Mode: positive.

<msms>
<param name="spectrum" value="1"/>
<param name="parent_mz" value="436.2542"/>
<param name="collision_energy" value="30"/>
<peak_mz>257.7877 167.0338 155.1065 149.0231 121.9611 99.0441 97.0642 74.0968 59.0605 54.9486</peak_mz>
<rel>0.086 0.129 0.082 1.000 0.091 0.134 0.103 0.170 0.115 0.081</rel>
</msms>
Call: By mass alone: 155.1065 C9H15O2+, 99.0441 C5H7O2+, 97.0642 C6H9O+, 74.0968 C4H12N+, 59.0605 C2H7N2+. The spectrum may be mixed. RT 549 s.

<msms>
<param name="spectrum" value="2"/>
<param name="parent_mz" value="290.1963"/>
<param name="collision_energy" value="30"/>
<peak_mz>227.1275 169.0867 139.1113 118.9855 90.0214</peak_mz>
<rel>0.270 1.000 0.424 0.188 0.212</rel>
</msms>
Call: Ion formula probably C14H28NO5+. This scan alone may not settle the call. Much of the strong signal is not assigned to this ion. The spectrum may be mixed. RT 549 s.

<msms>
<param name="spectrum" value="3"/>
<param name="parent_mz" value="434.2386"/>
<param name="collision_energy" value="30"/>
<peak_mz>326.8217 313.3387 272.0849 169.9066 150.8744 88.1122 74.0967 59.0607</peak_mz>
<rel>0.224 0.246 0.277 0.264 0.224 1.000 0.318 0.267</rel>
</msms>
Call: By mass alone: 88.1122 C5H14N+, 74.0967 C4H12N+, 59.0607 C2H7N2+. The spectrum may be mixed. RT 549 s.

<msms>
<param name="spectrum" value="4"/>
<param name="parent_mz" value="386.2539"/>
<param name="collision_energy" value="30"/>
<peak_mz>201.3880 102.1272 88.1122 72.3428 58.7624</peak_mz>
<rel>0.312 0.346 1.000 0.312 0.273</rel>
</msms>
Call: Ion formula probably C20H36NO6+. This scan alone may not settle the call. (p = 0.88) The spectrum may be mixed. RT 550 s.
Peak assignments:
- 88.1122: C5H14N+
- 102.1272: C6H16N+

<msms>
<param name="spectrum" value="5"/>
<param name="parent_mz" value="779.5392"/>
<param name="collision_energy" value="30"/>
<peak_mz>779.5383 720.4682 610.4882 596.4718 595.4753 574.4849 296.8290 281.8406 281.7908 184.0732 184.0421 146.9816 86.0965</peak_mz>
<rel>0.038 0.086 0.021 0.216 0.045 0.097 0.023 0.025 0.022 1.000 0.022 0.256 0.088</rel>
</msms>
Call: Composition C42H78NNaO8P+; not identified further. Likely class: Glycerophospholipids. What was isolated is the M+1 isotope of that ion. (p = 0.92). RT 550 s.

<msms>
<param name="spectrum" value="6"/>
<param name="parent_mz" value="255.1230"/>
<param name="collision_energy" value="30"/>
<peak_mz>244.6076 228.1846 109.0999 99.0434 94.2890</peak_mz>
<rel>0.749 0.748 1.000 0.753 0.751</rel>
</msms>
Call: Ion formula probably C13H19O5+. This ion alone may not settle the call. Much of the strong signal is not assigned to this ion. The spectrum may be mixed. RT 550 s.

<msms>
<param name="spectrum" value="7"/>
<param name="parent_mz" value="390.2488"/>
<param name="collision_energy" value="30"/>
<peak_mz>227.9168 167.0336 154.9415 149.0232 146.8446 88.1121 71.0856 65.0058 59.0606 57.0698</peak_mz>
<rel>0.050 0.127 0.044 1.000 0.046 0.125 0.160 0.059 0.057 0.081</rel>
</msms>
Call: By mass alone: 88.1121 C5H14N+, 71.0856 C5H11+, 59.0606 C2H7N2+, 57.0698 C4H9+. RT 550 s.

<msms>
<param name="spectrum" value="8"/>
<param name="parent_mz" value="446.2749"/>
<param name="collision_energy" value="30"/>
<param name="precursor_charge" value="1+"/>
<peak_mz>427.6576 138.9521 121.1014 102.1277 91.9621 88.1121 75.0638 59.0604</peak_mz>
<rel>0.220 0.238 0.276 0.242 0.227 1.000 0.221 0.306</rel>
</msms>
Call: By mass alone: 121.1014 C9H13+, 102.1277 C6H16N+, 88.1121 C5H14N+, 59.0604 C2H7N2+. The spectrum may be mixed. RT 550 s.

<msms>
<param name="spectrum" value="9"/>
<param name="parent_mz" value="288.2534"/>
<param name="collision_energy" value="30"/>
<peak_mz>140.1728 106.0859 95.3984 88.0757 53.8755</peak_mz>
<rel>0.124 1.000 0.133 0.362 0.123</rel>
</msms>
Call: C16H34NO3+; most likely C16H33NO3 as [M+H]+. No structure assigned. (p = 0.73) The spectrum may be mixed. RT 551 s.
Peak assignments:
- 88.0757: C4H10NO+
- 106.0859: C4H12NO2+
Ranked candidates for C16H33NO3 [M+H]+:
- Lauryl diethanolamide, CCCCCCCCCCCC(=O)N(CCO)CCO: 0.32
- something else: 0.68

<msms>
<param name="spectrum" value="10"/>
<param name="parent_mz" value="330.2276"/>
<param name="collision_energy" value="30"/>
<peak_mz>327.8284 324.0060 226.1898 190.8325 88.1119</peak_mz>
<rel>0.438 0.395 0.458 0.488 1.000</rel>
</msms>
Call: Ion formula probably C17H32NO5+. This scan alone may not settle the call. Much of the strong signal is not assigned to this ion. The spectrum may be mixed. RT 551 s.

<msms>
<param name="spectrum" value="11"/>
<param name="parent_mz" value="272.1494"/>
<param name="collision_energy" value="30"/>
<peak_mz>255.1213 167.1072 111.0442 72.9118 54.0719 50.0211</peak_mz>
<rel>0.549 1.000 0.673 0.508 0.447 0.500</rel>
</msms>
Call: C13H22NO5+; most likely C13H18O5 as [M+NH4]+. No structure assigned. RT 551 s.

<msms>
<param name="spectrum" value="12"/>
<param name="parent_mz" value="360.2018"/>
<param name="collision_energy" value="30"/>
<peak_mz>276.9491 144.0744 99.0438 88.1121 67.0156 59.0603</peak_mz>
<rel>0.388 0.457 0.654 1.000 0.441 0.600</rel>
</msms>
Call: Ion formula probably C17H30NO7+. This ion alone may not settle the call. Much of the strong signal is not assigned to this ion. The spectrum may be mixed. RT 551 s.

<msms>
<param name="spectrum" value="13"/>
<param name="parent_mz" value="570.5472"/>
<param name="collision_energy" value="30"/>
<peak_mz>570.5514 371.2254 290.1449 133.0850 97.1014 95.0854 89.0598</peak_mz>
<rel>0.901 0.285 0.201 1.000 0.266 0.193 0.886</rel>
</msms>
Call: By mass alone: 97.1014 C7H13+, 95.0854 C7H11+, 89.0598 C4H9O2+. The spectrum may be mixed. RT 551 s.

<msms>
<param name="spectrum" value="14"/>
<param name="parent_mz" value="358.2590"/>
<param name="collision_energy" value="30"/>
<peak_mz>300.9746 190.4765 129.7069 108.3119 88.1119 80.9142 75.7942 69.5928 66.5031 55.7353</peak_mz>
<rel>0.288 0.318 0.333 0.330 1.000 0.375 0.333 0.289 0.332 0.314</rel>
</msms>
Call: Ion formula probably C19H36NO5+. This ion alone may not settle the call. Much of the strong signal is not assigned to this ion. The spectrum may be mixed. RT 551 s.

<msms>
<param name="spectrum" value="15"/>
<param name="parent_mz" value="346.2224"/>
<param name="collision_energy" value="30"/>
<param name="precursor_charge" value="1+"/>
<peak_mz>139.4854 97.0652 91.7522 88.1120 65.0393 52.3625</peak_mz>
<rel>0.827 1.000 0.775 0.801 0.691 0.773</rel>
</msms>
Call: Composition C17H32NO6+; not identified further. (p = 0.90). RT 552 s.
Peak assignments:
- 65.0393: C5H5+
- 88.1120: C5H14N+
- 97.0652: C6H9O+

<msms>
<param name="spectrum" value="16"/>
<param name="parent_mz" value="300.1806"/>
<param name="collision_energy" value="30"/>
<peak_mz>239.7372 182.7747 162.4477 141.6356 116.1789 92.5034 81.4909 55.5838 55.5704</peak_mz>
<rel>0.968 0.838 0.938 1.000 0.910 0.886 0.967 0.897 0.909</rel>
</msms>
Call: Composition C15H26NO5+; not identified further. This ion alone may not settle the call. Much of the strong signal is not assigned to this ion. RT 552 s.

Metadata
Organism: Caenorhabditis elegans
Instrument: Thermo Orbitrap ID-X Tribrid
This injection: medium: NGM plates with OP50, 51 mM NaCl; genotype: osm-8(dr170) mutant; time: day 1 adult; method: positive mode lipidomics, C18; material: whole worms (day 1 adults); chromatography: Reversed phase; Thermo Accucore Vanquish C18+ UHPLC (100 x 2.1mm, 1.5um)
Data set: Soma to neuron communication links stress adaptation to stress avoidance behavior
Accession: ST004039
